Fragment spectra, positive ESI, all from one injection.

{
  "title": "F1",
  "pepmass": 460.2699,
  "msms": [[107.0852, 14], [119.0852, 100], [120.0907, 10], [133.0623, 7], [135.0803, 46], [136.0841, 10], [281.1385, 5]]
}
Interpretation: Likely formula C26H34O6 ([M+NH4]+, ion C26H38NO6+). A better scan would help confirm this. (p = 0.89). RT = 6.3 min

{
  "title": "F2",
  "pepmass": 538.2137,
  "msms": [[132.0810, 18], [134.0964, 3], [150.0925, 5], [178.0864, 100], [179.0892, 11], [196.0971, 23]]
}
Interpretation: Best ion formula, uncertain: C22H36NO14+. (p = 0.77). RT = 0.4 min

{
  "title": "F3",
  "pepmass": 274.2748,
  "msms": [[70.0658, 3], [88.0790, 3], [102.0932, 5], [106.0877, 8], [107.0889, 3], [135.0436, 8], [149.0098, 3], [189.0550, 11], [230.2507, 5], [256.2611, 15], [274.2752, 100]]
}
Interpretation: Ion formula C16H36NO2+; adduct and structure open. A better scan would help confirm this. RT = 5.8 min

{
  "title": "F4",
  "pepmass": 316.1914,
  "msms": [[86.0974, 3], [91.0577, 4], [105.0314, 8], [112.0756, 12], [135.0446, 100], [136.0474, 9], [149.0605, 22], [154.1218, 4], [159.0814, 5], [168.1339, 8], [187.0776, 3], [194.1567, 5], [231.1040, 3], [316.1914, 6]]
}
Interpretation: Best ion formula, uncertain: C19H26NO3+. This spectrum alone may not be enough to confirm it. (p = 0.60). RT = 6.7 min.
Structure candidates for C19H25NO3 [M+H]+, most likely first: 0.34 piperettine, O=C(CCCCC=Cc1ccc2c(c1)OCO2)N1CCCCC1; 0.66 other

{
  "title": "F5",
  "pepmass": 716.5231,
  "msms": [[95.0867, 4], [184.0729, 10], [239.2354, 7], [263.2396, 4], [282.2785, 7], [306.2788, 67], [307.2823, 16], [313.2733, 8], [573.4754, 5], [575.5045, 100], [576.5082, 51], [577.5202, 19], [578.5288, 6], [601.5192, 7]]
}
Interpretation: Losses from the precursor: C2H8NO4P to 575.5045. Ion formula C39H75NO8P+; adduct and structure open. RT = 9.3 min

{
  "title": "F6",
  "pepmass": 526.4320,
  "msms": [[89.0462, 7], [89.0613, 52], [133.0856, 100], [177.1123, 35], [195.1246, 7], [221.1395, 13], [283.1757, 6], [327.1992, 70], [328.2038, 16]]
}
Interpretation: Likely formula C27H56O8 ([M+NH4]+, ion C27H60NO8+). Class: Organooxygen compounds. A better scan would help confirm this. (p = 0.86). RT = 8.1 min.
Structure candidates for C27H56O8 [M+NH4]+, most likely first: 0.16 CCCCCCCCCCCCCOCCOCCOCCOCCOCCOCCOCCO; 0.05 CCCCCCCCCCCC(C)OCCOCCOCCOCCOCCOCCOCCO (in silico); 0.79 other

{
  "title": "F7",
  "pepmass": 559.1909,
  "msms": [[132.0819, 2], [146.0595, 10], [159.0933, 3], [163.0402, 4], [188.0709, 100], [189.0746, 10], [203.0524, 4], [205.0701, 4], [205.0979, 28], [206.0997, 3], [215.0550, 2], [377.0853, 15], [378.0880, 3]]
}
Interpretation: No formula scored well. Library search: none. RT = 0.8 min

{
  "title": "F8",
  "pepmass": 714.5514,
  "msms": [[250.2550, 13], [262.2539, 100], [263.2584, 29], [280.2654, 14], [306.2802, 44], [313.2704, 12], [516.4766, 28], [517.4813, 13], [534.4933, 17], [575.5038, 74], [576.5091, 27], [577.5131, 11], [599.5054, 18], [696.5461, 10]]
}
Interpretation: A weak lead: HexCer 34:2;O3, C40H75NO9, [M+H]+. (p = 0.52). RT = 10.0 min

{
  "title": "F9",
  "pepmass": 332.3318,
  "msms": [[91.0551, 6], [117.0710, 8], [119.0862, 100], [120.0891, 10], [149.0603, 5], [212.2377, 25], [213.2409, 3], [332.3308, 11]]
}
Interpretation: [M]+ of C23H42N; probably dodecyl-[(4-ethylphenyl)methyl]-dimethylazanium, CCCCCCCCCCCC[N+](C)(C)Cc1ccc(CC)cc1 or a near isomer. Class: Benzene and substituted derivatives. (p = 0.72). RT = 7.3 min.
Structure candidates for C23H42N [M]+, most likely first: 0.72 dodecyl-[(4-ethylphenyl)methyl]-dimethylazanium, CCCCCCCCCCCC[N+](C)(C)Cc1ccc(CC)cc1; 0.28 other

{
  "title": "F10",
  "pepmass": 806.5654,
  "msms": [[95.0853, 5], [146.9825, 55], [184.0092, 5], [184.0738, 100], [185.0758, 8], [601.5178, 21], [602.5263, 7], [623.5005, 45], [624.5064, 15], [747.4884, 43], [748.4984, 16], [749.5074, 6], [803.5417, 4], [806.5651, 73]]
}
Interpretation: Best ion formula, uncertain: C44H82NNaO8P+. Class: Glycerophospholipids. A better scan would help confirm this. (p = 0.68). RT = 8.9 min

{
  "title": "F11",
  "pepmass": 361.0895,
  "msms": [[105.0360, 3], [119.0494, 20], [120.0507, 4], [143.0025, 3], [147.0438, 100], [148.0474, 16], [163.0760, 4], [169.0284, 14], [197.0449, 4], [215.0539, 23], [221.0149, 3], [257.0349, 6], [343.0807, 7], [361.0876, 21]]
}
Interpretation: [M+Na]+ of C16H18O8; probably O=C(C=Cc1ccc(O)cc1)OC1CC(O)(C(=O)O)CC(O)C1O or a near isomer. (p = 0.72). RT = 1.5 min.
Structure candidates for C16H18O8 [M+Na]+, most likely first: 0.36 O=C(C=Cc1ccc(O)cc1)OC1CC(O)(C(=O)O)CC(O)C1O; 0.04 4-P-Coumaroylquinic acid, O=C(C=Cc1ccc(O)cc1)OC1C(O)CC(O)(C(=O)O)CC1O; 0.60 other

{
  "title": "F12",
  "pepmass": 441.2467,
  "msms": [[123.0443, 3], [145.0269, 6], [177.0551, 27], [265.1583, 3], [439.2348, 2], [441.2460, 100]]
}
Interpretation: Best ion formula, uncertain: C21H38NaO8+. A better scan would help confirm this. (p = 0.72). RT = 4.5 min

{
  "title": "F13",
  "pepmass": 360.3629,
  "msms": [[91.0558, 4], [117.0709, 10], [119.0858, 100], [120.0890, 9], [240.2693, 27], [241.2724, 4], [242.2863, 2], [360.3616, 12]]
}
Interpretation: [M]+ of C25H46N; a weak lead is (4-ethylphenyl)methyl-dimethyl-tetradecylazanium, CCCCCCCCCCCCCC[N+](C)(C)Cc1ccc(CC)cc1 or something close to it. Class: Benzene and substituted derivatives. (p = 0.61). RT = 8.0 min.
Structure candidates for C25H46N [M]+, most likely first: 0.61 (4-ethylphenyl)methyl-dimethyl-tetradecylazanium, CCCCCCCCCCCCCC[N+](C)(C)Cc1ccc(CC)cc1; 0.39 other

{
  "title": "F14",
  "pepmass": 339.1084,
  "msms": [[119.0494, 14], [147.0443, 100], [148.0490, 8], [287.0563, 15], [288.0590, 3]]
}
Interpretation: [M+H]+ of C16H18O8; a weak lead is 4-P-Coumaroylquinic acid, O=C(C=Cc1ccc(O)cc1)OC1C(O)CC(O)(C(=O)O)CC1O or something close to it. (p = 0.58). RT = 3.1 min.
Structure candidates for C16H18O8 [M+H]+, most likely first: 0.30 O=C(C=Cc1ccc(O)cc1)OC1CC(O)(C(=O)O)CC(O)C1O; 0.12 4-P-Coumaroylquinic acid, O=C(C=Cc1ccc(O)cc1)OC1C(O)CC(O)(C(=O)O)CC1O; 0.58 other

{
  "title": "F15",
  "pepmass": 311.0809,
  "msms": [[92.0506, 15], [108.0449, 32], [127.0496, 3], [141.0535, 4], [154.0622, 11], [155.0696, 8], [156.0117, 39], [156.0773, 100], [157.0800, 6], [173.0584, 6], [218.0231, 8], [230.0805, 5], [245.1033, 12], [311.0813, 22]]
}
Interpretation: [M+H]+ of C12H14N4O4S, probably Sulfadimethoxine, COc1cc(NS(=O)(=O)c2ccc(N)cc2)nc(OC)n1. Class: Benzene and substituted derivatives. (p = 0.79). RT = 4.3 min.
Structure candidates for C12H14N4O4S [M+H]+, most likely first: 0.79 Sulfadimethoxine, COc1cc(NS(=O)(=O)c2ccc(N)cc2)nc(OC)n1; 0.09 sulphamoprine, COc1cc(OC)nc(NS(=O)(=O)c2ccc(N)cc2)n1; 0.05 Sulfadoxine, COc1ncnc(NS(=O)(=O)c2ccc(N)cc2)c1OC; 0.07 other

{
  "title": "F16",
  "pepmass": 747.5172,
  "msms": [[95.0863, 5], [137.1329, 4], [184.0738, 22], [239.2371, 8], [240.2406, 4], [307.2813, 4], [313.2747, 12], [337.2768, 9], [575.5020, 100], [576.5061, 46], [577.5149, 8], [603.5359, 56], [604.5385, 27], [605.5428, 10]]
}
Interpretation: Ion formula C40H76O10P+; adduct and structure open. Class: Glycerophospholipids. (p = 0.98). RT = 9.6 min

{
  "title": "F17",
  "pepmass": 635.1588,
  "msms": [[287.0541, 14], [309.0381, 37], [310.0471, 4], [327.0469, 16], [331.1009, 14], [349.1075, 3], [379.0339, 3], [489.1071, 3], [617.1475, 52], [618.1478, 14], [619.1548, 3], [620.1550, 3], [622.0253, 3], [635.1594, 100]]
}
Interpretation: Likely formula C27H32O16 ([M+Na]+, ion C27H32NaO16+). RT = 3.1 min

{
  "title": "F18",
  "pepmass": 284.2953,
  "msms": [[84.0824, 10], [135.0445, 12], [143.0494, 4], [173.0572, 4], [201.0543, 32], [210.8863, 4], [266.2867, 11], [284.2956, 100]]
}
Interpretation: Ion formula C18H38NO+; adduct and structure open. A better scan would help confirm this. RT = 9.8 min

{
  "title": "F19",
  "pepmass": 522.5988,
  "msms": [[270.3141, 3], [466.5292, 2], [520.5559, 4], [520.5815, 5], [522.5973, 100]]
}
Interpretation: Best ion formula, uncertain: C36H76N+. RT = 11.7 min

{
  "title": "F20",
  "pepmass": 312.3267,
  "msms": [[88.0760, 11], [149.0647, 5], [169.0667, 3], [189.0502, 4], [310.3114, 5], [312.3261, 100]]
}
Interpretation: Likely formula C20H41NO ([M+H]+, ion C20H42NO+). RT = 9.4 min

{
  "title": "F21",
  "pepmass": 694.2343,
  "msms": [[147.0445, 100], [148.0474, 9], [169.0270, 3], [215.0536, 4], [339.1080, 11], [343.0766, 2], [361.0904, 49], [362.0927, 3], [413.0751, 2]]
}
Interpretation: Best ion formula, uncertain: C32H40NO16+. (p = 0.70). RT = 1.5 min

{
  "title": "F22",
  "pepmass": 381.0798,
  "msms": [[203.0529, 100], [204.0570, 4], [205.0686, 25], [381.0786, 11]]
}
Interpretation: Best ion formula, uncertain: C15H18NaO10+. A better scan would help confirm this. (p = 0.76). RT = 0.3 min

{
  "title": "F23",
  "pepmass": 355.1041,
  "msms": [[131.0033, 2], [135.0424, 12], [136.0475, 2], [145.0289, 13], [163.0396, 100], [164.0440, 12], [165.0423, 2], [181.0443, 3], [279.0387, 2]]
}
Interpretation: No formula scored well. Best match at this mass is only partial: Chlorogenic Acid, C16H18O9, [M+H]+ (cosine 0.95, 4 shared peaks). RT = 1.8 min

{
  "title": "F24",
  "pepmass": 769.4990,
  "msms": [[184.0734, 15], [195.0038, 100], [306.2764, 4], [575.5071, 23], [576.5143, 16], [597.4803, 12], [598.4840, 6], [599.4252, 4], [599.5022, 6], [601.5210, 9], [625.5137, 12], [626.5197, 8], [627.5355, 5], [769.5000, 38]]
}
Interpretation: Likely formula C40H75O10P ([M+Na]+, ion C40H75NaO10P+). Class: Glycerophospholipids. (p = 0.83). RT = 9.7 min

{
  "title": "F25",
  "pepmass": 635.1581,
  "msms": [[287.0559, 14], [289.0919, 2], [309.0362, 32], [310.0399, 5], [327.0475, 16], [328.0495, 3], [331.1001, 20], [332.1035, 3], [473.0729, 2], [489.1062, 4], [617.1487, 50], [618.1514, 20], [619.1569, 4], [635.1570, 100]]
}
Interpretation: Losses from the precursor: H2O to 617.1487. Likely formula C27H32O16 ([M+Na]+, ion C27H32NaO16+). (p = 0.87). RT = 3.2 min

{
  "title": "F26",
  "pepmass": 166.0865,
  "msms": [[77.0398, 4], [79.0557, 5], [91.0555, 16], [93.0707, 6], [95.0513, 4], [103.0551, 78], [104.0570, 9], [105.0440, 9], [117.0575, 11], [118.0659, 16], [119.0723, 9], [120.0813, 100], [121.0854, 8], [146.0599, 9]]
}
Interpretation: Losses from the precursor: CH2O2 to 120.0813, C2H5NO2 to 91.0555. [M+H]+ of C9H11NO2; best candidate, uncertain: Phenylalanine, NC(Cc1ccccc1)C(=O)O. (p = 0.66). RT = 0.5 min.
Structure candidates for C9H11NO2 [M+H]+, most likely first: 0.66 Phenylalanine, NC(Cc1ccccc1)C(=O)O; 0.34 other

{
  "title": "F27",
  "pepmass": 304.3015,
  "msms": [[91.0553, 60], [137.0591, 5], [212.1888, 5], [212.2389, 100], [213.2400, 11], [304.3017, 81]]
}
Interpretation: [M]+ of C21H38N; probably Benzododecinium, CCCCCCCCCCCC[N+](C)(C)Cc1ccccc1 or a near isomer. Class: Benzene and substituted derivatives. A better scan would help confirm this. (p = 0.86). RT = 6.9 min.
Structure candidates for C21H38N [M]+, most likely first: 0.86 Benzododecinium, CCCCCCCCCCCC[N+](C)(C)Cc1ccccc1; 0.14 other

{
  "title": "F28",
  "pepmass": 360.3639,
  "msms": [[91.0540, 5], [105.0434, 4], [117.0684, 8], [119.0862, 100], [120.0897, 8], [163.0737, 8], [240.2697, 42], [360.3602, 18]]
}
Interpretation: [M]+ of C25H46N; a weak lead is (4-ethylphenyl)methyl-dimethyl-tetradecylazanium, CCCCCCCCCCCCCC[N+](C)(C)Cc1ccc(CC)cc1 or something close to it. Class: Benzene and substituted derivatives. (p = 0.61). RT = 7.9 min.
Structure candidates for C25H46N [M]+, most likely first: 0.61 (4-ethylphenyl)methyl-dimethyl-tetradecylazanium, CCCCCCCCCCCCCC[N+](C)(C)Cc1ccc(CC)cc1; 0.39 other

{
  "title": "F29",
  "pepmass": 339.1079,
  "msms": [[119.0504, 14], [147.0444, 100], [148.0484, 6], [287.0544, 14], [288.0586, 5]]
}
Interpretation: [M+H]+ of C16H18O8; best candidate, uncertain: O=C(C=Cc1ccc(O)cc1)OC1CC(O)(C(=O)O)CC(O)C1O. Another ion of the same compound would help confirm this. (p = 0.65). RT = 3.1 min

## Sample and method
Source given for the study: food metagenome
MS platform: maXis
Sample metadata: method: C18 reverse phase UHPLC, ESI positive, Bruker maXis impact HD; setting: solid material, frozen; food category: food_source_plant; extract: ethanol-water (19:1); material: Cherries_sweet_cooked_or_canned_NS_as_to_sweetened_or_unsweetened_sweetened_NS_as_to_type_of_sweetener
Data set: GFOP - Food - Beverage - Data set 1
MassIVE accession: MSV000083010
